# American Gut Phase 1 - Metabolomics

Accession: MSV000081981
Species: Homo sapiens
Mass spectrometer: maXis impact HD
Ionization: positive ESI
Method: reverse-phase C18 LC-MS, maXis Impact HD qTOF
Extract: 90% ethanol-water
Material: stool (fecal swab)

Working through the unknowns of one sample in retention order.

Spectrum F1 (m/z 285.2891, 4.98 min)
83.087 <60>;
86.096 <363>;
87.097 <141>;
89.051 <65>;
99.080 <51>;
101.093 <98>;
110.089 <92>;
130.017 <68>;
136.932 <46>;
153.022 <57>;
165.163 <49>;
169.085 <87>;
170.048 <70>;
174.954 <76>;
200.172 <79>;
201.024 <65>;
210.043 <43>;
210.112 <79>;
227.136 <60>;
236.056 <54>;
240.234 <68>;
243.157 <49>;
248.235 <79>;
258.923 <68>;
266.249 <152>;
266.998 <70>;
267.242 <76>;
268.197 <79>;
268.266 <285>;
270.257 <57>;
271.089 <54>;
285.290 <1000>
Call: Ion formula C17H37N2O+; adduct and structure open.

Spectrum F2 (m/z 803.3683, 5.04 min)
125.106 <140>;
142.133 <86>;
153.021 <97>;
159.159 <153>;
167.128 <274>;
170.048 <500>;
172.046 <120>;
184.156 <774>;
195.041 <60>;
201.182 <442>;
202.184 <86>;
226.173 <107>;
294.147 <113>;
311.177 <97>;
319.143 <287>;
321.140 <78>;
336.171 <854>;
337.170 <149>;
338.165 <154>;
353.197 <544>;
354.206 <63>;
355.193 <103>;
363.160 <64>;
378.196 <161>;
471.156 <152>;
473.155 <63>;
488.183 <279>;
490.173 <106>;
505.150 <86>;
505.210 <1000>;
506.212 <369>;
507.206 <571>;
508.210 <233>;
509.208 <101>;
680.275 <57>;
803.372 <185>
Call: Small ions: 167.128 C8H15N4+, 159.159 C7H19N4+, 125.106 C7H13N2+.

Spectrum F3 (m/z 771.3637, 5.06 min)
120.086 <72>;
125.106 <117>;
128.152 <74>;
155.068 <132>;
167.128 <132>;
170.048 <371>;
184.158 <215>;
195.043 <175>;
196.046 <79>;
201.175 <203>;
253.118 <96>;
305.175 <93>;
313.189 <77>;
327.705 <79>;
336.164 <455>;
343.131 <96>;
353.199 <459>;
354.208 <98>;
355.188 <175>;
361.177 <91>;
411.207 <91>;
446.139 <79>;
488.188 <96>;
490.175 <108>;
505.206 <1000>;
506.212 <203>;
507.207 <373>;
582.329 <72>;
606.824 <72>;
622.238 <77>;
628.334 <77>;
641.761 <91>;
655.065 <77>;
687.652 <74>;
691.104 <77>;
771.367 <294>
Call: Small ions: 125.106 C7H13N2+.

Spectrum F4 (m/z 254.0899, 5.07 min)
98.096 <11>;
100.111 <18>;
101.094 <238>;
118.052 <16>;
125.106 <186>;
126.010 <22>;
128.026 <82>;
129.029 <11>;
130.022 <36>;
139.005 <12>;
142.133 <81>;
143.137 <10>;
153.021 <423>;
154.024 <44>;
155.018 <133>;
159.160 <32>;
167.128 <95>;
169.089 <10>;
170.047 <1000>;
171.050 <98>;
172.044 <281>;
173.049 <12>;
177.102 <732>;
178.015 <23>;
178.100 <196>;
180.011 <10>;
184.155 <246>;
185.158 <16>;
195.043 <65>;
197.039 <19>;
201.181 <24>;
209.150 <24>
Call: Unknown.

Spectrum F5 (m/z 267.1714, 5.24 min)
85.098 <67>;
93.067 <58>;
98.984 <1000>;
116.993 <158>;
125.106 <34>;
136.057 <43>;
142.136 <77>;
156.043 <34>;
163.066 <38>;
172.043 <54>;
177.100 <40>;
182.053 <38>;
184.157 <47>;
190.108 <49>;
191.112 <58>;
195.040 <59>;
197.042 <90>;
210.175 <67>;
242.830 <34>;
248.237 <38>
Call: Likely formula C12H27O4P ([M+H]+, ion C12H28O4P+). Likely class: Organic phosphoric acids and derivatives.
Peak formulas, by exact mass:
  98.984 = H4O4P+
Possible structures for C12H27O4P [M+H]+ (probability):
  Tributyl phosphate, CCCCOP(=O)(OCCCC)OCCCC 0.19
  other 0.81

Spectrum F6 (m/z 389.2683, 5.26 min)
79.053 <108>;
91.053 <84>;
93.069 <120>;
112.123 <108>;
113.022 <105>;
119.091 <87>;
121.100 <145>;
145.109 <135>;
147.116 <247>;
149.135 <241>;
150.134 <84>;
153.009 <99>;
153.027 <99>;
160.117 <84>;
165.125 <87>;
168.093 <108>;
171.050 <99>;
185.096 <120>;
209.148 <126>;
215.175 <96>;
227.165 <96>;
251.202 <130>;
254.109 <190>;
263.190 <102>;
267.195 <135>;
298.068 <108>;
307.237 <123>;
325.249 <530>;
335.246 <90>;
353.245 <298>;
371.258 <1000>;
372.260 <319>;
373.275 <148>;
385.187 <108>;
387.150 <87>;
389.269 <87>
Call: Best ion formula, uncertain: C24H37O4+.

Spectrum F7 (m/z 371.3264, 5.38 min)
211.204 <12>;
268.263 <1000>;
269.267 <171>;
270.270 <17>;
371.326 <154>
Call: Best ion formula, uncertain: C21H43N2O3+.
Peak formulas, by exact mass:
  268.263 = C17H34NO+
  371.326 = precursor

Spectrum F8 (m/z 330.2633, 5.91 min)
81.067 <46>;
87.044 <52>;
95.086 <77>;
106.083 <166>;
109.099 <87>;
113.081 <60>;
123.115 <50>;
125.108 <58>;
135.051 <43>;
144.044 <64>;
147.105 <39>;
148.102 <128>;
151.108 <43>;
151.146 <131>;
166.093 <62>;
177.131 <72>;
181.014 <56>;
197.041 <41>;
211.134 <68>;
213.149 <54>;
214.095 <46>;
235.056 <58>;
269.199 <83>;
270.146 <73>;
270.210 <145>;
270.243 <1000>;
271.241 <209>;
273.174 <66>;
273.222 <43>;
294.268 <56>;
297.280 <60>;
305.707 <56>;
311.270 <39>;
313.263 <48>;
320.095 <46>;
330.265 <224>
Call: Best ion formula, uncertain: C18H36NO4+.

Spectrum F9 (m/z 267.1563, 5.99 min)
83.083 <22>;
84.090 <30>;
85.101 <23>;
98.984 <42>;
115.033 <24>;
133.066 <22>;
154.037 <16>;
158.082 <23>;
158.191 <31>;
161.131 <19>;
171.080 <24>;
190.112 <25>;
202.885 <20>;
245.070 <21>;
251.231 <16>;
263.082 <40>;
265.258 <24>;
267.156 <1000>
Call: Best ion formula, uncertain: C13H24NaO4+. This scan alone may not settle the call.

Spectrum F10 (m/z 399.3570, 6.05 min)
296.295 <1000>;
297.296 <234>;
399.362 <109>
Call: [M+H]+ of C23H46N2O3; probably pendecamaine, CCCCCCCCCCCCCCCC(=O)NCCC[N+](C)(C)CC(=O)[O-] or a near isomer.
Peak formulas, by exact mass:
  296.295 = C19H38NO+
Possible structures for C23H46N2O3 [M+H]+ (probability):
  pendecamaine, CCCCCCCCCCCCCCCC(=O)NCCC[N+](C)(C)CC(=O)[O-] 0.80
  other 0.20

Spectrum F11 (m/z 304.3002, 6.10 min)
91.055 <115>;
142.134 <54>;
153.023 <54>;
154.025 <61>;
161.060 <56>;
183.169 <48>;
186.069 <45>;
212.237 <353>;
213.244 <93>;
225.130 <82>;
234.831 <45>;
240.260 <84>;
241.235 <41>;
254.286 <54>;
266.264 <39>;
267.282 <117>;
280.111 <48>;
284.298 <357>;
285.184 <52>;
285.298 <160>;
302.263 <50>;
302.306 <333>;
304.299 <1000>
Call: Best ion formula, uncertain: C21H38N+. This scan alone may not settle the call.

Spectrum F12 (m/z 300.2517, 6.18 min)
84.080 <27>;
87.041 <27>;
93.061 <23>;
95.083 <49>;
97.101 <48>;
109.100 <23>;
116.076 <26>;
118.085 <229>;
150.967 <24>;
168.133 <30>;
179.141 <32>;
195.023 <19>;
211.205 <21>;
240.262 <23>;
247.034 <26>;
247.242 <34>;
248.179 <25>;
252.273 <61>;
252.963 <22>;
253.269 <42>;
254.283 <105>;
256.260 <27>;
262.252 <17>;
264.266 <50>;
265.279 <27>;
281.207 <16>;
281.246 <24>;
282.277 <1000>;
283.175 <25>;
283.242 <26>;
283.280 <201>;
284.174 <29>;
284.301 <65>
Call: Likely formula C17H33NO3 ([M+H]+, ion C17H34NO3+). Some main peaks are unassigned, so the spectrum may be mixed.

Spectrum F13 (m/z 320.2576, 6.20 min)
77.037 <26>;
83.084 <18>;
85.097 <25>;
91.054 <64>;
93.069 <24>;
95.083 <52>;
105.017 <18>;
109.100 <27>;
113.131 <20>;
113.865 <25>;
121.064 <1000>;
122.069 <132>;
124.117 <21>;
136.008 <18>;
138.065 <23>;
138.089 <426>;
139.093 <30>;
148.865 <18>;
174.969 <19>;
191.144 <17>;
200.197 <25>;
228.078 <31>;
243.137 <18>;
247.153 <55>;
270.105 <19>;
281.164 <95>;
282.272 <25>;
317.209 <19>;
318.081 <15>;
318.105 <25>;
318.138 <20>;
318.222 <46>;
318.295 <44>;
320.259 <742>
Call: Small ions: 121.064 C8H9O+, 91.054 C7H7+.

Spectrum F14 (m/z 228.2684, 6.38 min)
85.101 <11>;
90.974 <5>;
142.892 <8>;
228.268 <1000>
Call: Ion formula C15H34N+; adduct and structure open.

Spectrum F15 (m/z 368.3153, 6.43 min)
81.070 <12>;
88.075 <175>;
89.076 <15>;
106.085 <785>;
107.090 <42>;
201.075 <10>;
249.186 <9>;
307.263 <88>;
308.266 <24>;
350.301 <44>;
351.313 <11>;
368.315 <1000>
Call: Probably FA 18:2 amide of diethanolamine, C22H41NO3, as [M+H]+.
Peak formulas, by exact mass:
  88.075 = C4H10NO+
  106.085 = C4H12NO2+
  307.263 = C20H35O2+ (C2H7NO lost)
  368.315 = precursor
